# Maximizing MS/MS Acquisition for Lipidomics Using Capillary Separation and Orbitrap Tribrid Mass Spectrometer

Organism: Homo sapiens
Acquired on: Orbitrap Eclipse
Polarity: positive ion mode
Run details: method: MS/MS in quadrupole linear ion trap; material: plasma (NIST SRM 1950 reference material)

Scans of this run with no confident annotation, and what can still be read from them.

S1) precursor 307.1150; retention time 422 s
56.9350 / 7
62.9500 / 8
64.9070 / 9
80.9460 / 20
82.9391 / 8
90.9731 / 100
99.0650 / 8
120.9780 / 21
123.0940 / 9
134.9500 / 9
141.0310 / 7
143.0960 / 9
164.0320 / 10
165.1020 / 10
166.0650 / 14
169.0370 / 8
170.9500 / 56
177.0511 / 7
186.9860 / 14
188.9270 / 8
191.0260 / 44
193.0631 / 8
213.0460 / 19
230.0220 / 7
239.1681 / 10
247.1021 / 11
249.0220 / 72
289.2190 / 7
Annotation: Not annotated.

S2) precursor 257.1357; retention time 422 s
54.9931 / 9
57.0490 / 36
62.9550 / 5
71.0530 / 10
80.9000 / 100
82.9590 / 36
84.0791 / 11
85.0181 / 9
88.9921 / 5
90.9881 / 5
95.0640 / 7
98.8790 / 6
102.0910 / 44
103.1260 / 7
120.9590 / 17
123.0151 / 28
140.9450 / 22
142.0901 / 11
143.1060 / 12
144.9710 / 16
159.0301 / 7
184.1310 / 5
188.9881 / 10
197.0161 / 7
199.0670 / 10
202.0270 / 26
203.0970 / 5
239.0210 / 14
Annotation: Not annotated.

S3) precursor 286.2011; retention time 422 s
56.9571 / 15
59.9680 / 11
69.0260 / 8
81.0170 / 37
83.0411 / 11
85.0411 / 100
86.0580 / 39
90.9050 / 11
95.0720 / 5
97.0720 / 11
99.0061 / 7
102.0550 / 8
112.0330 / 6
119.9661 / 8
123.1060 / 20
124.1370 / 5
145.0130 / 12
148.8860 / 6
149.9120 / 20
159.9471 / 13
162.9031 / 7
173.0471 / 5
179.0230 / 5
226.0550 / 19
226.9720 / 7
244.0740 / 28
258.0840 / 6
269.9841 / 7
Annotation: Ion formula probably C15H28NO4+. Some main peaks are unassigned, so the spectrum may be mixed.

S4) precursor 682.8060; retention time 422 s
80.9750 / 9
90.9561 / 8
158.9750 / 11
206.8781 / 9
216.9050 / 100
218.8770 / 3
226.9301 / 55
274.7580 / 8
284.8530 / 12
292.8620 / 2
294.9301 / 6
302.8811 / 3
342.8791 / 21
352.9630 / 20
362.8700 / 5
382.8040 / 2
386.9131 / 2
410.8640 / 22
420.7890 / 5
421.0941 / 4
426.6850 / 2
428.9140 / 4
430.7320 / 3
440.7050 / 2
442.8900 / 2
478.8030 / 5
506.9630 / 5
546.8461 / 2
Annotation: Reads as inorganic or metal-containing ion. (p = 0.65)

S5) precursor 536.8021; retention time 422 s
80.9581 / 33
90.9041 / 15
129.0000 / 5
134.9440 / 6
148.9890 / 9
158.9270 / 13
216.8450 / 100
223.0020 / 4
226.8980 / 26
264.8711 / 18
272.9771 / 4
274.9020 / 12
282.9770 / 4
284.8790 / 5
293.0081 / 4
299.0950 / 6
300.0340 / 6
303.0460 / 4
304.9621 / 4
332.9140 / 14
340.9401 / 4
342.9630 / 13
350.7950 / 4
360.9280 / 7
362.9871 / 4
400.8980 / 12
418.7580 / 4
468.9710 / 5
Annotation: Reads as inorganic or metal-containing ion. (p = 0.65)

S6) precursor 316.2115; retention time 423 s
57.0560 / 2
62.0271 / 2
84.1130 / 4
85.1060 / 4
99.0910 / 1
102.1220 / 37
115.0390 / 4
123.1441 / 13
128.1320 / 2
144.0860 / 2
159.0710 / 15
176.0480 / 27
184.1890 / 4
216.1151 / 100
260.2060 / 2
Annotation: Ion formula C16H30NO5+; adduct and structure open. This scan alone may not settle the call.

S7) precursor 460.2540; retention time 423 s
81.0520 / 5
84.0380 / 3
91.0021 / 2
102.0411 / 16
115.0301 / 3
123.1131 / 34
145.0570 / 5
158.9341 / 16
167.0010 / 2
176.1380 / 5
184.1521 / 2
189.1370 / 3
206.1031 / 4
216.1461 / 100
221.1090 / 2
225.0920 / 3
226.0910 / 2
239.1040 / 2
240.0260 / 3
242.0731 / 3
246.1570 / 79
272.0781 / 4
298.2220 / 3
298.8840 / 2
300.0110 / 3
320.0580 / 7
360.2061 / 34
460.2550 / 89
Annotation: Ion formula probably C22H38NO9+. This scan alone may not settle the call. Some main peaks are unassigned, so the spectrum may be mixed.

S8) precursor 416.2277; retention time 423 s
58.0060 / 2
81.0150 / 6
84.0110 / 3
90.9830 / 2
99.0770 / 1
102.0781 / 3
115.0971 / 2
119.0890 / 4
120.1521 / 2
123.1411 / 38
124.1341 / 1
144.9660 / 3
159.0480 / 8
162.1410 / 3
164.0070 / 2
176.0580 / 6
184.1331 / 2
202.0300 / 55
213.0020 / 1
216.0930 / 100 [C17H12+•]
228.0451 / 2
242.1351 / 5
256.1620 / 1
280.0250 / 1
284.1901 / 5
298.0991 / 1
346.0510 / 2
369.2680 / 1
Annotation: Ion formula C20H34NO8+; adduct and structure open. This scan alone may not settle the call. (p = 0.94)

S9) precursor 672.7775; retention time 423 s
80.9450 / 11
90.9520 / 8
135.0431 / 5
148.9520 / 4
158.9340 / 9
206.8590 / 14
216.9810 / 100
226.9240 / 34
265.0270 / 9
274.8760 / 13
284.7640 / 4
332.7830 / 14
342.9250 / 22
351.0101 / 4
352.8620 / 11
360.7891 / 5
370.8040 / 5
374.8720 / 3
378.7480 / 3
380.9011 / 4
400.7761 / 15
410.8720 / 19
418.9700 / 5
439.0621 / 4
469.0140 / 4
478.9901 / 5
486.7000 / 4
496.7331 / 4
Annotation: Reads as inorganic or metal-containing ion. (p = 0.65)

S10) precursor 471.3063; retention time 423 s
55.9281 / 3
80.9820 / 2
83.0850 / 1
84.0640 / 3
85.0521 / 2
85.9710 / 1
102.0220 / 5
122.0910 / 1
123.1200 / 9
125.1640 / 1
140.1580 / 1
145.1120 / 1
162.0690 / 7
170.0710 / 1
184.1770 / 7
202.0791 / 13
266.9380 / 1
284.1601 / 6
302.1890 / 11
324.1451 / 19
331.1910 / 31
334.9881 / 1
371.2420 / 100 [C20H35O6+]
372.0830 / 1
413.1700 / 1
415.2830 / 4
424.3540 / 14
Annotation: Ion formula probably C24H43N2O7+. This scan alone may not settle the call. (p = 0.74)

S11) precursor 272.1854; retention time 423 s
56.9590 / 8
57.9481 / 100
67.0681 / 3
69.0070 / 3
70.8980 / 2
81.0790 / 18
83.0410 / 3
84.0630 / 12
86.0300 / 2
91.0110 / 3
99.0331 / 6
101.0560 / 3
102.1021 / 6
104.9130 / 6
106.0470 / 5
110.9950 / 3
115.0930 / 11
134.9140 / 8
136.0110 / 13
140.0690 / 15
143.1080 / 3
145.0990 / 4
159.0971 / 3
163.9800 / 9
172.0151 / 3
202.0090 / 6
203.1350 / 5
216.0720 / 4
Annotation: Ion formula C14H26NO4+; adduct and structure open. This scan alone may not settle the call. Some main peaks are unassigned, so the spectrum may be mixed.

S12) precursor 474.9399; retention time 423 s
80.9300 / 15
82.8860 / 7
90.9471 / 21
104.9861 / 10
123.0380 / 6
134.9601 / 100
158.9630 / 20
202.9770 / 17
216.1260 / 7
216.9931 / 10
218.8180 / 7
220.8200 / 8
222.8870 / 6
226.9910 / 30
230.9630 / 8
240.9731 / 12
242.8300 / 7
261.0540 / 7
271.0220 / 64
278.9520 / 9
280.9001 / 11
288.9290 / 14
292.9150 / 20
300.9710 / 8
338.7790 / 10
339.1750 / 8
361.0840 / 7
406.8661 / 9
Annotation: Reads as inorganic or metal-containing ion. (p = 0.65)

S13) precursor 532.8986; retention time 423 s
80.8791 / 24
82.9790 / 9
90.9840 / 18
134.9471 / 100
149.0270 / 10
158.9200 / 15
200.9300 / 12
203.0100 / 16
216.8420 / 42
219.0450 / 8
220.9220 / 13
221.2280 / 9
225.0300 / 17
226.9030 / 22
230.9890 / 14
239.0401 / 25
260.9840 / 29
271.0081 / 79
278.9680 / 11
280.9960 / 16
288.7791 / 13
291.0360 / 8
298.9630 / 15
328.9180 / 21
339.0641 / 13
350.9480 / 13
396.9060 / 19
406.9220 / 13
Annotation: Reads as inorganic or metal-containing ion. (p = 0.65)

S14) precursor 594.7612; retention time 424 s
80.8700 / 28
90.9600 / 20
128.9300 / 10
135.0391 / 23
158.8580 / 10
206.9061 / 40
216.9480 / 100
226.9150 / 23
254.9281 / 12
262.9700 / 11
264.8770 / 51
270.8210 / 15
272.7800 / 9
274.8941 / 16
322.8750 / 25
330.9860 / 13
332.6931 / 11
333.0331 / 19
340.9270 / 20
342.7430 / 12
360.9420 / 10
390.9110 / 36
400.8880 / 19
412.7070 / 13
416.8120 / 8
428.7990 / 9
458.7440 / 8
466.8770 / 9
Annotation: Reads as inorganic or metal-containing ion. (p = 0.65)

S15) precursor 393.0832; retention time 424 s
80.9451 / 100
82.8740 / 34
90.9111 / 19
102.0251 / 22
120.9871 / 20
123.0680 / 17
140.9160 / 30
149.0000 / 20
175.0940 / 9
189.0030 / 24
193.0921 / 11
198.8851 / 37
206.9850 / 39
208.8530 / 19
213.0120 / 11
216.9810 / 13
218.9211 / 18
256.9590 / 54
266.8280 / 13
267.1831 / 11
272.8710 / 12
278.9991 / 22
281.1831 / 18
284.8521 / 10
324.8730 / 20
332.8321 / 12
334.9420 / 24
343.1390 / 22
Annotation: Reads as inorganic or metal-containing ion. (p = 0.65)
